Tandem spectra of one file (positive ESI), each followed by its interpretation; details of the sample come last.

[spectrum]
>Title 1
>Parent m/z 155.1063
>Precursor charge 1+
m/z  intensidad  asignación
67.054  10000  C5H7+
71.013  1768  C3H3O2+
81.033  4995  C5H5O+
81.070  3059  C6H9+
95.085  3208  C7H11+
109.028  5820
109.101  5630  C8H13+
127.039  2812
128.107  2563
137.023  3264
Ion C9H15O2+, likely [M+H]+ of C9H14O2; structure open. It comes off at 0.1 min.

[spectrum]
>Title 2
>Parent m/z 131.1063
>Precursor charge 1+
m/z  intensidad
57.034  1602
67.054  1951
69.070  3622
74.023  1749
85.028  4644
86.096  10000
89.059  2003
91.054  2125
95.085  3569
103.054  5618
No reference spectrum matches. No confident formula. Precursor loses 2 H2O to 95.085, C3H6 to 89.059. Low-mass fragments fit 89.059 C4H9O2+, 86.096 C5H12N+, 69.070 C5H9+, 57.034 C3H5O+. It comes off at 0.2 min.

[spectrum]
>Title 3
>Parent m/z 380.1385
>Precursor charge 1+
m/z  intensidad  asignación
67.054  285  C5H7+
81.070  593  C6H9+
91.054  1051  C7H7+ benzyl/tropylium
95.085  574
109.101  335
123.044  337  C7H7O2+
132.081  1505  C9H10N+
323.117  3306  C22H15N2O+
324.120  753
380.138  10000  C24H18N3O2+ precursor
Likely Benzomalvin B, CN1C(=O)c2ccccc2-n2c(nc3ccccc3c2=O)C1=Cc1ccccc1 (C24H17N3O2, [M+H]+). It comes off at 0.2 min.
Candidates for C24H17N3O2 [M+H]+, with the chance of each: Benzomalvin B, CN1C(=O)c2ccccc2-n2c(nc3ccccc3c2=O)C1=Cc1ccccc1 (81%); none of these (19%)

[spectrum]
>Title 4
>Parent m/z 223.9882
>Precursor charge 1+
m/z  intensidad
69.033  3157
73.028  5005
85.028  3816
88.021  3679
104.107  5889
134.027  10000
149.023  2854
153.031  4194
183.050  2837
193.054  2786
Likely inorganic or metal-containing ion. A better scan would help confirm this. It comes off at 0.2 min.

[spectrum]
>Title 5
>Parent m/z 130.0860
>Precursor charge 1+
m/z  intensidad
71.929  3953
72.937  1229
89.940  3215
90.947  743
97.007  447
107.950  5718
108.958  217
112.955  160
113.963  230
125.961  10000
Ion formula C6H12NO2+; adduct and structure open. A better scan would help confirm this. Some main peaks are unassigned, so the spectrum may be mixed. It comes off at 0.2 min.

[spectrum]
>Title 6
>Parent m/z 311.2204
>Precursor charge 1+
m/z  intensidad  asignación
55.055  3118  C4H7+
57.070  3130  C4H9+
67.054  5269  C5H7+
69.070  3997  C5H9+
71.085  3516  C5H11+
81.070  6001  C6H9+
83.085  3296  C6H11+
95.085  3474  C7H11+
292.226  3477
293.209  10000
Ion formula C18H31O4+; adduct and structure open. It comes off at 0.1 min.

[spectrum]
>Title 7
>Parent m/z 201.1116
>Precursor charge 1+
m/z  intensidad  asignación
57.070  3946  C4H9+
79.054  3189  C6H7+
81.070  3127  C6H9+
93.070  3557  C7H9+
137.096  3042  C9H13O+
155.096  3851
158.081  6713
165.091  10000  C10H13O2+
183.103  4281
201.113  3372  C10H17O4+ precursor
Ion C10H17O4+, likely [M+H]+ of C10H16O4; structure open. It comes off at 0.2 min.

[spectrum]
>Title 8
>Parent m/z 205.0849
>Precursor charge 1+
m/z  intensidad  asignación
105.070  1439  C8H9+
121.101  1749  C9H13+
145.065  1720  C10H9O+
145.101  2247
159.080  1649  C11H11O+
159.116  2993
177.054  2983  C10H9O3+
177.090  3258  C11H13O2+
188.034  3686
205.085  10000  C12H13O3+ precursor
Ion formula C12H13O3+; adduct and structure open. It comes off at 0.2 min.

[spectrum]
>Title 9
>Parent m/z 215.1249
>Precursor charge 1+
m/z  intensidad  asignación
76.076  528  C3H10NO+
116.107  956
139.072  10000
151.072  6421
153.088  657
171.099  419
172.096  1002
183.099  936  C6H11N6O+
194.071  434
215.125  4065  C7H15N6O2+ precursor
[M+H]+ of C7H14N6O2; best candidate, uncertain: 2-N,4-N-bis(methoxymethyl)-1,3,5-triazine-2,4,6-triamine, COCNc1nc(N)nc(NCOC)n1. It comes off at 0.3 min.
Candidates for C7H14N6O2 [M+H]+, with the chance of each: 2-N,4-N-bis(methoxymethyl)-1,3,5-triazine-2,4,6-triamine, COCNc1nc(N)nc(NCOC)n1 (67%); 2-N,2-N-bis(methoxymethyl)-1,3,5-triazine-2,4,6-triamine, COCN(COC)c1nc(N)nc(N)n1 (10%); none of these (23%)

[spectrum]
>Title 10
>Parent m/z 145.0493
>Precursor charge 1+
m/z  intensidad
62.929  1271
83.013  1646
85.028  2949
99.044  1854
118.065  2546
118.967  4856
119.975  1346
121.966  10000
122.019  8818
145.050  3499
Ion formula C6H9O4+; adduct and structure open. A better scan would help confirm this. Some main peaks are unassigned, so the spectrum may be mixed. It comes off at 0.2 min.

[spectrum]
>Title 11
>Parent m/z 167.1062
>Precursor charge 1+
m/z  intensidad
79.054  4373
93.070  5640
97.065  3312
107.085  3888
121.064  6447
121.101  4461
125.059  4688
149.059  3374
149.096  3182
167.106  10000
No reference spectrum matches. No confident formula. Precursor loses C3H6 to 125.059, CH2O2 to 121.101, C2H6O to 121.064, C2H4O2 to 107.085. Low-mass fragments fit 149.096 C10H13O+, 125.059 C7H9O2+, 121.101 C9H13+, 121.064 C8H9O+, 107.085 C8H11+, 97.065 C6H9O+, 93.070 C7H9+, 79.054 C6H7+. It comes off at 0.1 min.

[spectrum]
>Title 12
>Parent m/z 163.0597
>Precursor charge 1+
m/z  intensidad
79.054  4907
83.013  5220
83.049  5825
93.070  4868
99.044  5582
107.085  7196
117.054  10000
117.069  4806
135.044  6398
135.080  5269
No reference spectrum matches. No confident formula. Precursor loses CH2O2 to 117.054, CH2O2 + H2O to 99.044. Low-mass fragments fit 117.054 C5H9O3+, 99.044 C5H7O2+, 93.070 C7H9+, 83.049 C5H7O+. It comes off at 0.2 min.

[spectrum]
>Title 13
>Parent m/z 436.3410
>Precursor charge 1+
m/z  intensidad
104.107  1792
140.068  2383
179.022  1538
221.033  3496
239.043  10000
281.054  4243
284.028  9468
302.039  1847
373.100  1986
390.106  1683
Ion formula C26H46NO4+; adduct and structure open. A better scan would help confirm this. Some main peaks are unassigned, so the spectrum may be mixed. It comes off at 0.3 min.

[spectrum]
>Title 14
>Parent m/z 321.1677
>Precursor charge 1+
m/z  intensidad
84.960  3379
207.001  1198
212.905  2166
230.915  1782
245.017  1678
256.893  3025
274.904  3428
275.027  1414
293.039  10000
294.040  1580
Tentative composition C18H25O5+. A better scan would help confirm this. Some main peaks are unassigned, so the spectrum may be mixed. It comes off at 0.2 min.

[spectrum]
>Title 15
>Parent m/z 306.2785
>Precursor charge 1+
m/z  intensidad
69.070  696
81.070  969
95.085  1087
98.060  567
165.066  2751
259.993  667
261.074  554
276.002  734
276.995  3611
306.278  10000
Tentative composition C20H36NO+. It comes off at 0.2 min.

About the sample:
Organism or sample type: Alternaria
Acquired on: Q Exactive
Run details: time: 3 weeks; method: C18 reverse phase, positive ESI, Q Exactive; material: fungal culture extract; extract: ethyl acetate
Project: Chemical and Genetic Fungal Diversity
MassIVE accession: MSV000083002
